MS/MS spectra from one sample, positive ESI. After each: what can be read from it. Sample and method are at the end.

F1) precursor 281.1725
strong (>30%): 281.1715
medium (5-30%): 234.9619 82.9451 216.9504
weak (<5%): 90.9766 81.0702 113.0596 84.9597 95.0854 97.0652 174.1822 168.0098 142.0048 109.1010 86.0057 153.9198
Tentative composition C14H26NaO4+. The call may need more than this one scan. Elutes at 4.3 min.

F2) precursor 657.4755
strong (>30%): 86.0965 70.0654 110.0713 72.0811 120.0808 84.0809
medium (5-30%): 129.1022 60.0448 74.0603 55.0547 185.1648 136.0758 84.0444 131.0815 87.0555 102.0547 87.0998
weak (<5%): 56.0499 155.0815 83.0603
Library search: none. Formula: undetermined. Low-mass fragments fit 136.0758 C8H10NO+, 131.0815 C5H11N2O2+, 129.1022 C6H13N2O+, 120.0808 C8H10N+, 110.0713 C5H8N3+, 102.0547 C4H8NO2+, 87.0555 C3H7N2O+, 86.0965 C5H12N+, 84.0809 C5H10N+, 84.0444 C4H6NO+, 74.0603 C3H8NO+, 72.0811 C4H10N+, 70.0654 C4H8N+, 60.0448 C2H6NO+, 55.0547 C4H7+. Elutes at 4.4 min.

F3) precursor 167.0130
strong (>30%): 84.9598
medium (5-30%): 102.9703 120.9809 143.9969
Likely inorganic or metal-containing ion. Estimated probability 0.80. Elutes at 4.4 min.

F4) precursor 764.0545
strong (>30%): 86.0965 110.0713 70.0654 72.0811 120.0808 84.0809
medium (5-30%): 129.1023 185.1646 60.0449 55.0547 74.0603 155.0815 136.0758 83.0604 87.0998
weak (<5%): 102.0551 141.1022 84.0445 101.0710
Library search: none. Formula: undetermined. Low-mass fragments fit 155.0815 C7H11N2O2+, 136.0758 C8H10NO+, 129.1023 C6H13N2O+, 120.0808 C8H10N+, 110.0713 C5H8N3+, 86.0965 C5H12N+, 84.0809 C5H10N+, 83.0604 C4H7N2+, 74.0603 C3H8NO+, 72.0811 C4H10N+, 70.0654 C4H8N+, 60.0449 C2H6NO+, 55.0547 C4H7+. Elutes at 4.4 min.

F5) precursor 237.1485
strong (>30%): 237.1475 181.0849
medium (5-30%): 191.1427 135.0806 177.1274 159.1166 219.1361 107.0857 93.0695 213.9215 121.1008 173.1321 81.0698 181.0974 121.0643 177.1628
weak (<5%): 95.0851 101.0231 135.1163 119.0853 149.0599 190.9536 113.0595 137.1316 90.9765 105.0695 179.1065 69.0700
The ion is C14H21O3+. Estimated probability 1.00. Elutes at 4.4 min.
Peak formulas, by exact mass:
- 69.0700: C5H9+
- 81.0698: C6H9+
- 93.0695: C7H9+
- 95.0851: C7H11+
- 101.0231: C4H5O3+
- 105.0695: C8H9+
- 107.0857: C8H11+
- 113.0595: C6H9O2+
- 119.0853: C9H11+
- 121.0643: C8H9O+
- 121.1008: C9H13+
- 135.0806: C9H11O+
- 135.1163: C10H15+
- 137.1316: C10H17+
- 149.0599: C9H9O2+ loss of C5H12O
- 159.1166: C12H15+ loss of C2H6O3
- 173.1321: C13H17+ loss of CH2O2 + H2O
- 177.1274: C12H17O+ loss of C2H4O2
- 179.1065: C11H15O2+ loss of C3H6O
- 191.1427: C13H19O+ loss of CH2O2
- 237.1475: precursor

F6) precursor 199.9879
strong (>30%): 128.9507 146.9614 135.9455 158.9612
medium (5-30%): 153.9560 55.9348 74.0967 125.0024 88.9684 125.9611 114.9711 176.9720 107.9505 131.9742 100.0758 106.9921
Likely inorganic or metal-containing ion. Estimated probability 0.80. Elutes at 4.4 min.

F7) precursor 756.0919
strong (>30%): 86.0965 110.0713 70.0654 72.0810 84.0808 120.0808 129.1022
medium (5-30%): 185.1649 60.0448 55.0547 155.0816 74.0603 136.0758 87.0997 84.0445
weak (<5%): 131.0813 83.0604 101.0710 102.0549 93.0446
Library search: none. Formula: undetermined. Low-mass fragments fit 155.0816 C7H11N2O2+, 136.0758 C8H10NO+, 129.1022 C6H13N2O+, 120.0808 C8H10N+, 110.0713 C5H8N3+, 86.0965 C5H12N+, 84.0808 C5H10N+, 84.0445 C4H6NO+, 74.0603 C3H8NO+, 72.0810 C4H10N+, 70.0654 C4H8N+, 60.0448 C2H6NO+, 55.0547 C4H7+. Elutes at 4.4 min.

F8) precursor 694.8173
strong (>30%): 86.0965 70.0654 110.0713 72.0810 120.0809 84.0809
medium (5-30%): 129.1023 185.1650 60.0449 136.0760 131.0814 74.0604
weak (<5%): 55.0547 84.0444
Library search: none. Formula: undetermined. Low-mass fragments fit 136.0760 C8H10NO+, 131.0814 C5H11N2O2+, 129.1023 C6H13N2O+, 120.0809 C8H10N+, 110.0713 C5H8N3+, 86.0965 C5H12N+, 84.0809 C5H10N+, 74.0604 C3H8NO+, 72.0810 C4H10N+, 70.0654 C4H8N+, 60.0449 C2H6NO+. Elutes at 4.4 min.

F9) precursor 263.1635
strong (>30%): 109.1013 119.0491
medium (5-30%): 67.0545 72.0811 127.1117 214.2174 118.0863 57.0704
Tentative composition C16H23O3+. Estimated probability 0.65. Elutes at 4.4 min.
Candidates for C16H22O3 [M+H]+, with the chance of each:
- (3-hydroxy-2,2,4,4-tetramethylcyclobutyl) 4-methylbenzoate, Cc1ccc(C(=O)OC2C(C)(C)C(O)C2(C)C)cc1: 0.10
- something else: 0.90
Peak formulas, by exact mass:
- 57.0704: C4H9+
- 67.0545: C5H7+
- 109.1013: C8H13+
- 119.0491: C8H7O+
- 127.1117: C8H15O+

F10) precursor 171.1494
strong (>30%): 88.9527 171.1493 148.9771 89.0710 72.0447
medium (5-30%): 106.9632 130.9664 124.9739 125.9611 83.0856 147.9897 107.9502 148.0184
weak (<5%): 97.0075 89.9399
Ion C9H19N2O+, likely [M+H]+ of C9H18N2O; structure open. Much of the strong signal is not assigned to this ion. Elutes at 4.4 min.

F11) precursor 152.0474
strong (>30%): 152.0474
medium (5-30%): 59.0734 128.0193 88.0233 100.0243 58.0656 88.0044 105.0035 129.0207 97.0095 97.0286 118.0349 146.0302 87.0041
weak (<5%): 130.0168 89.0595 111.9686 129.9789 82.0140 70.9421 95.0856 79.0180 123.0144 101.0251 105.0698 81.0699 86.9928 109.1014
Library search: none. Formula: undetermined. Low-mass fragments fit 97.0286 C5H5O2+, 89.0595 C4H9O2+, 79.0180 C5H3O+, 58.0656 C3H8N+. Elutes at 4.5 min.

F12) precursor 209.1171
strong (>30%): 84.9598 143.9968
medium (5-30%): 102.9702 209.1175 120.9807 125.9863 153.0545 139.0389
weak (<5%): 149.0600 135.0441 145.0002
Tentative composition C12H17O3+. This ion alone may not settle the call. Much of the strong signal is not assigned to this ion. Elutes at 4.5 min.

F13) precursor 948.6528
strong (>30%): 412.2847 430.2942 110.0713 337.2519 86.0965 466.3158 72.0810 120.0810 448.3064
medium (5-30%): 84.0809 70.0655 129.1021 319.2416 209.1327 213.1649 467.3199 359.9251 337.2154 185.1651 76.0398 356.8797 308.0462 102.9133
[2M+NH4]+ of C26H43NO6; best candidate, uncertain: glycocholic acid, CC(CCC(=O)NCC(=O)O)C1CCC2C3C(O)CC4CC(O)CCC4(C)C3CC(O)C12C. This ion alone may not settle the call. Estimated probability 0.59. Elutes at 4.5 min.
Peak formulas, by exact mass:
- 70.0655: C4H8N+
- 72.0810: C4H10N+
- 76.0398: C2H6NO2+
- 84.0809: C5H10N+
- 86.0965: C5H12N+
- 110.0713: C5H8N3+
- 120.0810: C8H10N+
- 129.1021: C6H13N2O+
- 185.1651: C10H21N2O+
- 209.1327: C16H17+
- 319.2416: C24H31+
- 337.2154: C23H29O2+
- 337.2519: C24H33O+
- 412.2847: C26H38NO3+
- 430.2942: C26H40NO4+
- 448.3064: C26H42NO5+
- 466.3158: C26H44NO6+

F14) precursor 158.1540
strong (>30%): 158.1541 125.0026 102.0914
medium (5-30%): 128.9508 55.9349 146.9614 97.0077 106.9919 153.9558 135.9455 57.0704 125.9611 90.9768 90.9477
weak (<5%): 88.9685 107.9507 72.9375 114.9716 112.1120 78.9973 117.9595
Ion C9H20NO+, likely [M+H]+ of C9H19NO; structure open. Much of the strong signal is not assigned to this ion. Elutes at 4.5 min.

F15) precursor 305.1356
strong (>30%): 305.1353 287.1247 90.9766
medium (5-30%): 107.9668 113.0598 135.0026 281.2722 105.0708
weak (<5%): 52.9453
Tentative composition C15H22NaO5+. Estimated probability 0.63. Elutes at 4.6 min.
Peak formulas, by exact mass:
- 105.0708: C8H9+
- 113.0598: C6H9O2+
- 287.1247: C15H20NaO4+ loss of H2O
- 305.1353: precursor

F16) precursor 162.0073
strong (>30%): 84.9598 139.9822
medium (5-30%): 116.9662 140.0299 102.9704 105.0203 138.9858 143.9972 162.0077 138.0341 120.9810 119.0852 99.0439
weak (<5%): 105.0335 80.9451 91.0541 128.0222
Likely inorganic or metal-containing ion. Estimated probability 0.80. Elutes at 4.6 min.

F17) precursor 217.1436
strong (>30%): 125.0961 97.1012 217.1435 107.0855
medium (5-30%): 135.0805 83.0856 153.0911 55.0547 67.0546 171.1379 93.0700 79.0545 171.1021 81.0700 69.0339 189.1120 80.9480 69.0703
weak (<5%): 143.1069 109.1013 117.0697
[M+H]+ of C11H20O4; best candidate, uncertain: azelaic acid monoethyl ester, CCOC(=O)CCCCCCCC(=O)O. Estimated probability 0.54. Elutes at 4.6 min.
Candidates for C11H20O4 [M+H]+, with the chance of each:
- azelaic acid monoethyl ester, CCOC(=O)CCCCCCCC(=O)O: 0.54
- Undecanedioic acid, O=C(O)CCCCCCCCCC(=O)O: 0.03
- something else: 0.43
Peak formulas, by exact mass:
- 55.0547: C4H7+
- 67.0546: C5H7+
- 69.0339: C4H5O+
- 69.0703: C5H9+
- 79.0545: C6H7+
- 81.0700: C6H9+
- 83.0856: C6H11+
- 93.0700: C7H9+
- 97.1012: C7H13+
- 107.0855: C8H11+
- 109.1013: C8H13+
- 117.0697: C9H9+
- 125.0961: C8H13O+ loss of C3H8O3
- 135.0805: C9H11O+ loss of C2H10O3
- 143.1069: C8H15O2+ loss of C3H6O2
- 153.0911: C9H13O2+ loss of C2H8O2
- 171.1021: C9H15O3+ loss of C2H6O
- 171.1379: C10H19O2+ loss of CH2O2
- 189.1120: C9H17O4+ loss of C2H4
- 217.1435: precursor

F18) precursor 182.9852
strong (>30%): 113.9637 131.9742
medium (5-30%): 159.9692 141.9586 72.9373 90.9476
Likely inorganic or metal-containing ion. Estimated probability 0.80. Elutes at 4.6 min.

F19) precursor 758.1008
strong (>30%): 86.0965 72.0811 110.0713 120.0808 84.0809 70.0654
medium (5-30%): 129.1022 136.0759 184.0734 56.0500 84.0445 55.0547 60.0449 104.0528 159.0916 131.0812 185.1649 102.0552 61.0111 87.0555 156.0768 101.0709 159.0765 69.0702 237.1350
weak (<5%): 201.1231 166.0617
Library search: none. Formula: undetermined. Low-mass fragments fit 159.0916 C10H11N2+, 159.0765 C6H11N2O3+, 156.0768 C6H10N3O2+, 136.0759 C8H10NO+, 131.0812 C5H11N2O2+, 129.1022 C6H13N2O+, 120.0808 C8H10N+, 110.0713 C5H8N3+, 102.0552 C4H8NO2+, 101.0709 C4H9N2O+, 87.0555 C3H7N2O+, 86.0965 C5H12N+, 84.0809 C5H10N+, 84.0445 C4H6NO+, 72.0811 C4H10N+, 70.0654 C4H8N+, 69.0702 C5H9+, 60.0449 C2H6NO+, 56.0500 C3H6N+, 55.0547 C4H7+. Elutes at 4.6 min.
